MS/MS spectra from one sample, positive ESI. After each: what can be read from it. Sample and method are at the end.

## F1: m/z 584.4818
85.1028: 9 C6H13+ | 89.0613: 55 C4H9O2+ | 133.0878: 100 C6H13O3+ | 134.0928: 9 | 141.1656: 7 C10H21+ | 177.1140: 51 C8H17O4+ | 197.2281: 10 C14H29+ | 270.3183: 22 C18H40N+ | 285.2853: 14 | 327.2039: 9 C14H31O8+ | 371.2333: 25 C16H35O9+ | 409.3497: 29 | 558.0255: 13 | 567.4536: 34 C30H63O9+ (NH3 lost) | 568.4578: 12 | 581.3667: 8 | 582.3760: 9 | 584.4851: 11
Interpretation: Tentative composition C30H66NO9+. This scan alone may not settle the call. (p = 0.67). RT = 471 s

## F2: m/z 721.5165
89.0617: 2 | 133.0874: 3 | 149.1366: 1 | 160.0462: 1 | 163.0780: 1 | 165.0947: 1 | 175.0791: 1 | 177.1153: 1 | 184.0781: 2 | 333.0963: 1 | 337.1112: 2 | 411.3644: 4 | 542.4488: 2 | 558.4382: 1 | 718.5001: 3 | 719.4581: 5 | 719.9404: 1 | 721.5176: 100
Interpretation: Tentative composition C36H74NaO12+. This ion alone may not settle the call. RT = 482 s

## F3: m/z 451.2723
89.0628: 6 | 119.0872: 4 C9H11+ | 133.0878: 12 C6H13O3+ | 135.1191: 9 C10H15+ | 151.0785: 6 | 177.1154: 9 | 191.1142: 4 | 205.1615: 11 C14H21O+ | 229.1617: 13 C16H21O+ | 233.1544: 11 | 239.1507: 6 C10H23O6+ | 383.3332: 8 | 395.2066: 10 C19H32NaO7+ (C4H8 lost) | 433.3784: 5 | 435.3320: 6 | 435.3730: 5 | 449.3020: 4 | 451.2732: 100 precursor
Interpretation: Ion C23H40NaO7+, likely [M+Na]+ of C23H40O7; structure open. This ion alone may not settle the call. (p = 0.77). RT = 473 s

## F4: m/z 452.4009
89.0607: 39 | 95.0876: 23 C7H11+ | 111.1196: 16 | 121.1032: 19 C9H13+ | 133.0880: 84 | 135.1152: 13 | 147.1179: 25 C11H15+ | 149.0966: 13 C10H13O+ | 149.1376: 14 | 161.1330: 15 C12H17+ | 177.1173: 20 | 187.1488: 17 C14H19+ | 239.1478: 26 C10H23O6+ | 245.2279: 100 C18H29+ | 325.2914: 49 | 383.3328: 16 | 421.3484: 18 | 449.3085: 14
Interpretation: [M+NH4]+ of C24H50O6; a weak lead is CCCCCCCCCCCCCCOCCOCCOCCOCCOCCO or something close to it. This scan alone may not settle the call. (p = 0.61). RT = 476 s.
Chance of each structure for C24H50O6 [M+NH4]+: 0.61 CCCCCCCCCCCCCCOCCOCCOCCOCCOCCO; 0.39 something else

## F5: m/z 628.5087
85.1036: 9 | 89.0619: 38 C4H9O2+ | 127.1502: 6 C9H19+ | 133.0876: 100 C6H13O3+ | 149.0624: 6 | 177.1142: 42 C8H17O4+ | 197.2304: 10 | 221.1421: 8 | 241.2583: 7 | 261.1111: 10 | 329.3092: 6 | 337.1058: 11 | 409.1302: 10 | 415.2582: 21 C18H39O10+ | 611.4807: 20 C32H67O10+ (NH3 lost) | 625.0479: 14 | 625.4154: 7 | 628.5093: 19 precursor
Interpretation: Tentative composition C32H70NO10+. This scan alone may not settle the call. (p = 0.56). RT = 471 s.
Chance of each structure for C32H66O10 [M+NH4]+: 0.26 CCCCCCCCCCCCCCOCCOCCOCCOCCOCCOCCOCCOCCOCCO; 0.03 CCCCCCCCOCCOCCOCCOCCOCCOCCOCCOCCOCCOCCCCCC; 0.03 CCCCCCCOCCOCCOCCOCCOCCOCCOCCOCCOCCOCCCCCCC; 0.68 something else

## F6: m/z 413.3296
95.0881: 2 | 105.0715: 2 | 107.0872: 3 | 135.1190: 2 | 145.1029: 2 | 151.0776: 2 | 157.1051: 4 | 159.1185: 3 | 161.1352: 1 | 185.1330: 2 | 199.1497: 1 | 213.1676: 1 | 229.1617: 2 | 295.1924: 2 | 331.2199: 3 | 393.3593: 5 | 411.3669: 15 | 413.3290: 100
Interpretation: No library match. No confident formula. Fragments with one fitting formula: 135.1190 C10H15+, 107.0872 C8H11+. RT = 478 s

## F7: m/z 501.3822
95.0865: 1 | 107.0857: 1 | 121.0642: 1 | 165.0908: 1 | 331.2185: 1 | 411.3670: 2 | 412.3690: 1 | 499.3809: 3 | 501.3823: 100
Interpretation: Tentative composition C26H54NaO7+. This ion alone may not settle the call. RT = 480 s

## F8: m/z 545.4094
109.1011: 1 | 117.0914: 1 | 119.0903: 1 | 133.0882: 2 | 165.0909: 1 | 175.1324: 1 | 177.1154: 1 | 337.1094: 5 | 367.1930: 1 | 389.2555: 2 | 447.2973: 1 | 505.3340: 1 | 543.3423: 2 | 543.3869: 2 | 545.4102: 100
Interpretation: Tentative composition C28H58NaO8+. This ion alone may not settle the call. RT = 477 s

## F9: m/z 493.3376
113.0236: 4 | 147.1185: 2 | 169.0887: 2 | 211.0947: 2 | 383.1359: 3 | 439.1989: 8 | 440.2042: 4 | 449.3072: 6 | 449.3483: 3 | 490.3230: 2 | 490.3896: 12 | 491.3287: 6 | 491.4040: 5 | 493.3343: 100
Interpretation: Tentative composition C30H46NaO4+. This ion alone may not settle the call. RT = 484 s

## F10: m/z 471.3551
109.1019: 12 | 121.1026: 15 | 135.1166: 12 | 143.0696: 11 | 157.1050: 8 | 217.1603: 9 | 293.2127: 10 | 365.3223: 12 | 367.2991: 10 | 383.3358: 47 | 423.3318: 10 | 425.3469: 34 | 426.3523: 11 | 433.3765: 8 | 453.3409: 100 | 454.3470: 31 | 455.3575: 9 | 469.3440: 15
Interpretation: Tentative composition C29H47N2O3+. This scan alone may not settle the call. RT = 474 s

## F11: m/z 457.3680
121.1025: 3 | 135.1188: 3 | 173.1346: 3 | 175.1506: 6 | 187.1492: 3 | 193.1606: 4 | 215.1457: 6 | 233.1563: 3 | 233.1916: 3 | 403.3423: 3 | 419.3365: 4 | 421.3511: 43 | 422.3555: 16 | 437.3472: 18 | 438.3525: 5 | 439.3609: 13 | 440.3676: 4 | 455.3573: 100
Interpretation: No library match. Ranked ion formulas (unconfirmed): C30H49O3+ 0.85. If C30H49O3+: peaks explained: 439.3609 C30H47O2+, 421.3511 C30H45O+, 215.1457 C15H19O+, 193.1606 C13H21O+, 175.1506 C13H19+. RT = 485 s

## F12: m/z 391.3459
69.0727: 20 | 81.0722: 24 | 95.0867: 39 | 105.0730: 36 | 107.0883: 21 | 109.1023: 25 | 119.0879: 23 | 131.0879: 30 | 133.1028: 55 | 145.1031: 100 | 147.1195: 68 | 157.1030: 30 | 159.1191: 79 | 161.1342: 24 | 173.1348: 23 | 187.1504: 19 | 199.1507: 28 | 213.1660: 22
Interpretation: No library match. No confident formula. Fragments with one fitting formula: 109.1023 C8H13+, 95.0867 C7H11+. RT = 477 s

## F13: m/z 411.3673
81.0720: 16 C6H9+ | 95.0865: 5 C7H11+ | 107.0505: 7 C7H7O+ | 109.1011: 4 C8H13+ | 119.0877: 4 C9H11+ | 121.1030: 4 C9H13+ | 135.1190: 10 C10H15+ | 137.1344: 5 C10H17+ | 149.1344: 4 C11H17+ | 157.1037: 9 C12H13+ | 159.1205: 4 | 161.1336: 4 C12H17+ | 211.1503: 6 C16H19+ | 213.1624: 5 C16H21+ | 253.1949: 5 C19H25+ | 393.3613: 8 | 394.3502: 4 | 411.3665: 100 precursor
Interpretation: Tentative composition C29H47O+. This scan alone may not settle the call. (p = 0.73). RT = 480 s.
Chance of each structure for C29H46O [M+H]+: 0.06 CCC(C=CC(C)C1CCC2C3CC(=O)C4CC=CCC4(C)C3CCC12C)C(C)C; 0.06 CCC(C=CC(C)C1CCC2C3CC(=O)C45CC4CCC5(C)C3CCC12C)C(C)C; 0.06 7-dehydroporiferasterol, CCC(C=CC(C)C1CCC2C3=CC=C4CC(O)CCC4(C)C3CCC21C)C(C)C; 0.03 Stigmasta-4,6-dien-3-one, CCC(CCC(C)C1CCC2C3C=CC4=CC(=O)CCC4(C)C3CCC12C)C(C)C; 0.79 something else

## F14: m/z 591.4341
81.0724: 1 | 157.1032: 2 | 393.3558: 3 | 394.3592: 1 | 411.3673: 100 C29H47O+ | 412.3705: 33 | 413.3737: 4 | 429.3785: 4 | 430.3820: 1 | 589.4365: 17 | 591.4403: 1
Interpretation: Ion C35H59O7+, likely [M+H]+ of C35H58O7; structure open. This scan alone may not settle the call. (p = 0.82). RT = 478 s.
Chance of each structure for C35H58O7 [M+H]+: 0.38 CCC(CCC(C)C1CCC2C3C(=O)C=C4CC(OC5OC(CO)C(O)C(O)C5O)CCC4(C)C3CCC12C)C(C)C; 0.62 something else

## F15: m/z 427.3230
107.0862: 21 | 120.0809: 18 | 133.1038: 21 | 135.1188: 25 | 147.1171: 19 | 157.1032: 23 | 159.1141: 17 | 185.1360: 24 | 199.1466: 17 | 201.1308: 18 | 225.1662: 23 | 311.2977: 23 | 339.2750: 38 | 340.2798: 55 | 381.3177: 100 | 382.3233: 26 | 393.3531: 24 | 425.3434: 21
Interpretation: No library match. No confident formula. Precursor loses CH2O2 to 381.3177. Fragments with one fitting formula: 135.1188 C10H15+. RT = 486 s

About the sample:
Source: Homo sapiens
Mass spectrometer: maXis
Preparation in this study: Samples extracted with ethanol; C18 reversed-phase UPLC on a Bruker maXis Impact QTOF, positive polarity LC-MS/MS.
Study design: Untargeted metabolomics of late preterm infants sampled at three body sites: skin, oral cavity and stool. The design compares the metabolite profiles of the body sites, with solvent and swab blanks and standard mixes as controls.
Clinical group: healthy late preterm infant
Material: feces
Method: C18 RP-UPLC maXis Impact positive mode
Accession: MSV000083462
